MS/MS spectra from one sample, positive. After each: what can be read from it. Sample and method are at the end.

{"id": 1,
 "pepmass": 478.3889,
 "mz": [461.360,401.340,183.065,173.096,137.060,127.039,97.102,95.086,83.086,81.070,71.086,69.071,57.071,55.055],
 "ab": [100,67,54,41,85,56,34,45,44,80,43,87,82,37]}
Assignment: Ion C29H52NO4+, likely [M+NH4]+ of C29H48O4; structure open. Confidence 0.81. Energy setting: 27.5.

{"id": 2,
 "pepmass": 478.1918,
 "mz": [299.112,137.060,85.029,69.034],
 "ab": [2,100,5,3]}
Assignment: [M+NH4]+ of C20H28O12; a weak lead is CC(=O)c1ccc(OC2OC(COC3OC(CO)C(O)C(O)C3O)C(O)C(O)C2O)cc1 or something close to it. Confidence 0.52. Energy setting: 27.5.
Structure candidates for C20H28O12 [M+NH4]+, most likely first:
- CC(=O)c1ccc(OC2OC(COC3OC(CO)C(O)C(O)C3O)C(O)C(O)C2O)cc1 (0.35)
- CC(=O)c1ccc(OC2OC(CO)C(O)C(O)C2OC2OC(CO)C(O)C(O)C2O)cc1 (in silico) (0.05)
- something else (0.60)

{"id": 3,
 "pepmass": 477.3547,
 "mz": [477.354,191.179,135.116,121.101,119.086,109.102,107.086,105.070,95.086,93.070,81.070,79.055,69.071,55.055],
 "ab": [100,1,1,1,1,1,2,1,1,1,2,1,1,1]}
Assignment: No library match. Ranked ion formulas (unconfirmed): C27H50NaO5+ 0.11. By mass alone: 107.086 C8H11+, 95.086 C7H11+, 81.070 C6H9+. Energy setting: 27.5.

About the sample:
Species named by the depositors: Crataegus pinnatifida
Instrument: Q Exactive
Study: Reference metabolome of Crataegus pinnatifida, several tissues, redundant spectra removed
